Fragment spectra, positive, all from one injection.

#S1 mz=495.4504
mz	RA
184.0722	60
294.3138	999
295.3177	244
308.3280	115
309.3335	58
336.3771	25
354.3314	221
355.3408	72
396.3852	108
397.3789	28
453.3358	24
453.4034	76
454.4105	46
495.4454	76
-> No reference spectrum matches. Candidate ion formulas, none certain: C30H59N2O3+ 0.23. RT = 8.9 min

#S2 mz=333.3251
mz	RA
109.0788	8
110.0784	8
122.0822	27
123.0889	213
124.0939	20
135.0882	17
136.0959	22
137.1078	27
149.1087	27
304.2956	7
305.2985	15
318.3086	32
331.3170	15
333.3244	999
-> The ion is C22H41N2+. A better scan would help confirm this. RT = 9.0 min

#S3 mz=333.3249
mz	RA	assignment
109.0752	10
110.0815	12
122.0795	17
123.0909	263	C7H11N2+
124.0900	10
135.0889	24
136.0988	17
137.1045	21
149.0858	10
149.1086	22
290.2751	12
318.3018	22
331.3055	38
333.3243	999	C22H41N2+ (precursor)
-> The ion is C22H41N2+. A better scan would help confirm this. Estimated probability 0.94. RT = 9.0 min

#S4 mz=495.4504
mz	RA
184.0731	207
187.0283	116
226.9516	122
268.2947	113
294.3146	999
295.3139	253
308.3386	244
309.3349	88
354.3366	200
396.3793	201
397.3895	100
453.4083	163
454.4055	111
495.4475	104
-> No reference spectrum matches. Candidate ion formulas, none certain: C30H59N2O3+ 0.35. RT = 9.0 min

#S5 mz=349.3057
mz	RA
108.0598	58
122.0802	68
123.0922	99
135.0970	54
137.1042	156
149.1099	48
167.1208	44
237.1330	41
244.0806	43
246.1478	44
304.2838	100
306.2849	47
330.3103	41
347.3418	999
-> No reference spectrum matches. Formula: undetermined. Precursor loses CH3NO to 304.2838. Low-mass fragments fit 123.0922 C7H11N2+, 122.0802 C4H12NO3+. RT = 9.1 min

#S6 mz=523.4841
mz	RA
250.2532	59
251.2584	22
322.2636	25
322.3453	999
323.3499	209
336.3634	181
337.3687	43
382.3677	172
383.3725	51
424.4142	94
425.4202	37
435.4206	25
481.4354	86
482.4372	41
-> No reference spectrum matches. Candidate ion formulas, none certain: C32H63N2O3+ 0.16. RT = 9.3 min

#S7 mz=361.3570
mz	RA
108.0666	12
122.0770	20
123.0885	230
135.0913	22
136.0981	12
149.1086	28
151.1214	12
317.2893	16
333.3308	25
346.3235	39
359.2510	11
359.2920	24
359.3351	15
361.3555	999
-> Ion formula probably C24H45N2+. A better scan would help confirm this. RT = 9.5 min

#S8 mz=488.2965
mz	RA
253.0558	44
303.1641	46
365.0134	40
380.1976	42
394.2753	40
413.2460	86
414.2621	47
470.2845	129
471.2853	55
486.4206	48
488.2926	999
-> The ion is C26H43NNaO6+. A better scan would help confirm this. RT = 9.5 min

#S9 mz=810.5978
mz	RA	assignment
146.9794	656
184.0712	999	C5H15NO4P+
603.5349	96	C39H71O4+
605.5489	74	C39H73O4+
625.5192	179
626.5309	52
627.5202	110
628.5387	40
749.4866	44
750.5066	43
751.4615	43
751.5247	82	C43H76O8P+
808.5843	85
810.5953	104	C46H85NO8P+ (precursor)
-> Likely the lipid PC 38:4 (C46H84NO8P, [M+H]+). Estimated probability 0.75. RT = 9.5 min

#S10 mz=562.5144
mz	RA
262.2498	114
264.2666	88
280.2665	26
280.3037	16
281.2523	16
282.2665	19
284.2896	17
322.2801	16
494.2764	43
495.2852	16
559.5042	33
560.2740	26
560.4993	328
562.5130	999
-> The ion is C36H68NO3+. A better scan would help confirm this. RT = 9.6 min

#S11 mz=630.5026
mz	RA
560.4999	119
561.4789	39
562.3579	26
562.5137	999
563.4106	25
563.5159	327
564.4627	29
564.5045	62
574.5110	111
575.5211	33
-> Likely inorganic or metal-containing ion. Estimated probability 0.80. RT = 9.6 min

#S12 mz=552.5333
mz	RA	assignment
142.9368	24
250.2491	82	C17H32N+
252.2696	23
264.2677	256	C18H34N+
265.2690	77
266.2793	124
267.2887	71
278.2821	999	C19H36N+
279.2851	204
280.2809	20
296.2899	123
297.2973	49
550.6271	93
-> Ion formula probably C35H70NO3+. Another ion of the same compound would help confirm this. Estimated probability 0.64. RT = 9.6 min

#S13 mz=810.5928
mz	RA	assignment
146.9792	558
184.0717	999	C5H15NO4P+
185.0768	92
216.9167	63
270.9729	71
625.5094	130
626.5104	66
627.5315	112	C41H71O4+
672.6351	74
749.5014	77
751.4899	68
751.5430	66
808.5872	103
810.5864	118
-> Likely the lipid PC 38:4 (C46H84NO8P, [M+H]+). Estimated probability 0.74. RT = 9.8 min

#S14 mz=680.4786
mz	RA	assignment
383.1346	53	C22H24O4P+
439.2019	231	C26H32O4P+
440.2076	48
495.2646	999	C30H40O4P+
496.2715	332
497.2636	80
551.3262	778	C34H48O4P+
552.3310	316
553.3315	66
607.3900	542	C38H56O4P+
608.3963	286
609.3978	59
663.4520	249	C42H64O4P+
664.4540	109
-> Likely Tris(2,4-di-tert-butylphenyl)phosphate, CC(C)(C)c1ccc(OP(=O)(Oc2ccc(C(C)(C)C)cc2C(C)(C)C)Oc2ccc(C(C)(C)C)cc2C(C)(C)C)c(C(C)(C)C)c1 (C42H63O4P, [M+NH4]+). Estimated probability 0.80. RT = 9.9 min.
Structure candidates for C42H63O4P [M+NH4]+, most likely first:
  Tris(2,4-di-tert-butylphenyl)phosphate, CC(C)(C)c1ccc(OP(=O)(Oc2ccc(C(C)(C)C)cc2C(C)(C)C)Oc2ccc(C(C)(C)C)cc2C(C)(C)C)c(C(C)(C)C)c1: 0.80
  none of these: 0.20

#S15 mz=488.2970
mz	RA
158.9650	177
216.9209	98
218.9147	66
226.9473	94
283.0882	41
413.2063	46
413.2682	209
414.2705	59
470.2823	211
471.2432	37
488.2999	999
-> Likely glycocholic acid, CC(CCC(=O)NCC(=O)O)C1CCC2C3C(O)CC4CC(O)CCC4(C)C3CC(O)C12C or a close isomer (C26H43NO6, [M+Na]+). RT = 10.1 min

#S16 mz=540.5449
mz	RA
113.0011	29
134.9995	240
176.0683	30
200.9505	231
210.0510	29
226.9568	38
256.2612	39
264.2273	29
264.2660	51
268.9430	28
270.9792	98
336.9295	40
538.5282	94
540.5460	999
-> Likely inorganic or metal-containing ion. A better scan would help confirm this. Estimated probability 0.75. RT = 10.1 min

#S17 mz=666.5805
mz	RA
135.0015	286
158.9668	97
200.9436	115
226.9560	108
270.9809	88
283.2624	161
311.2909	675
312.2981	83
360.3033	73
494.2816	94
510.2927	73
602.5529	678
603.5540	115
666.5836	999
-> Likely inorganic or metal-containing ion. A better scan would help confirm this. Estimated probability 0.70. RT = 10.1 min

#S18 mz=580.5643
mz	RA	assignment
134.9971	22
264.2472	30
264.2685	37
266.2911	87
267.2818	27
278.2827	999	C19H36N+
279.2836	256
284.2891	31
296.2898	93
297.2886	60
510.2782	130
511.2687	42
562.5081	22
578.6505	28
-> Ion C37H74NO3+, likely [M+H]+ of C37H73NO3; structure open. Likely class: Sphingolipids. A better scan would help confirm this. Estimated probability 0.90. RT = 10.2 min

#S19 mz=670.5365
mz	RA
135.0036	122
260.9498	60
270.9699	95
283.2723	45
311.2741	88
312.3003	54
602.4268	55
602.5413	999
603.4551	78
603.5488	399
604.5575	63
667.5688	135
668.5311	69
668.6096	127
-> Likely inorganic or metal-containing ion. A better scan would help confirm this. Estimated probability 0.78. RT = 10.2 min

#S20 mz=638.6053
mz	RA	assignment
158.9638	116
162.0448	33
226.9452	63
264.2731	40
283.2610	999	C18H35O2+
284.2597	181	C17H34NO2+
285.2662	30
311.2443	77
311.2943	700	C20H39O2+
312.2973	186
375.2163	33
510.2777	64
636.5878	37
638.6143	152
-> Ion formula probably C40H80NO4+. Estimated probability 0.85. RT = 10.2 min

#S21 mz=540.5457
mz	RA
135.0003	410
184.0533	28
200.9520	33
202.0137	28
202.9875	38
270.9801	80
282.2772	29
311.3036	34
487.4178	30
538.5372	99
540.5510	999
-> Likely inorganic or metal-containing ion. A better scan would help confirm this. Estimated probability 0.77. RT = 10.2 min

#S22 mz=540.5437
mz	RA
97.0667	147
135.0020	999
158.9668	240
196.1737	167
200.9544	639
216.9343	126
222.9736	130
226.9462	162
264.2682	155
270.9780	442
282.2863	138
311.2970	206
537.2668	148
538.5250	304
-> Likely inorganic or metal-containing ion. Estimated probability 0.80. RT = 10.3 min

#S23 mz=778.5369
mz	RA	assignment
109.1004	90	C8H13+
135.0002	113
146.9813	811
184.0729	999
185.0753	81
226.9330	77
226.9631	93
510.2838	174
573.4843	130	C37H65O4+
595.4131	88
595.4642	395
596.4492	83
599.5046	77	C39H67O4+
719.4595	122	C41H68O8P+
-> Ion C44H77NO8P+, likely [M+H]+ of C44H76NO8P; structure open. Estimated probability 0.75. RT = 10.3 min

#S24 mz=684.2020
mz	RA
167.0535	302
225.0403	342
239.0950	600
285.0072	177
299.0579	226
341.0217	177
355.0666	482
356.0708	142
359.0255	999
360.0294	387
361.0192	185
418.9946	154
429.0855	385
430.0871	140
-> Likely siloxane background ion. Estimated probability 0.95. RT = 10.3 min

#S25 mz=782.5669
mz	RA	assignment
146.9798	382
164.9867	73
184.0233	80	C7H6NO5+
184.0731	999
185.0804	131	C9H13O4+
315.0070	75
510.2302	76
510.2791	318
511.2855	90	C27H44O7P+
577.5208	71	C37H69O4+
599.4984	143
723.4865	78	C41H72O8P+
724.5051	104
782.5571	123	C44H81NO8P+ (precursor)
-> Likely the lipid PC 36:4 (C44H80NO8P, [M+H]+). Estimated probability 0.88. RT = 10.4 min

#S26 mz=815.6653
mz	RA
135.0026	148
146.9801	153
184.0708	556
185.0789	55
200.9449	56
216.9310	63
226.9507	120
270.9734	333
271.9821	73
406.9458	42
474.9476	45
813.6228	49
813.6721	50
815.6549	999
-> Ion formula probably C46H92N2O7P+. A better scan would help confirm this. RT = 10.4 min

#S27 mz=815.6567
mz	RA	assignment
135.0016	113
146.9731	50
184.0724	354	C5H15NO4P+
185.0695	21
226.9548	102
270.9344	33
270.9780	155
327.2262	20
510.2823	23
544.9200	18
631.4559	26
768.4788	27
813.6591	32
815.6545	999	C46H92N2O7P+ (precursor)
-> Tentatively the lipid PC O-38:3 (C46H88NO7P, [M+NH4]+). A better scan would help confirm this. Estimated probability 0.62. RT = 10.4 min

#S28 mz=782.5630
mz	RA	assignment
146.9790	600
184.0719	999	C5H15NO4P+
226.9579	54
510.2796	173
575.4882	78
577.5047	98
595.4616	54	C32H68O7P+
596.4728	120	C35H67NO4P+
597.4861	74
599.4970	175
600.5037	63	C35H71NO4P+
721.4780	86
723.4744	83
782.5610	100
-> Likely the lipid PC 36:4 (C44H80NO8P, [M+H]+). Estimated probability 0.88. RT = 10.4 min

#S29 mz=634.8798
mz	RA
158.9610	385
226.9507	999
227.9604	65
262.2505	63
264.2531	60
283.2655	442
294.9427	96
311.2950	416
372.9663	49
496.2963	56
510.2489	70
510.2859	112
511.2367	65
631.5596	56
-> Likely inorganic or metal-containing ion. Estimated probability 0.80. RT = 10.5 min

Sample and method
Source given for the study: animalia
Instrument: maXis
Preparation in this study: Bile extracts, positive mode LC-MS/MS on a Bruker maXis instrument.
Method: positive mode LC-MS/MS, maXis
Material: bile
Study: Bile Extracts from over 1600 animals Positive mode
Tags: Bile Acids, Animals, Bile Salts
Accession: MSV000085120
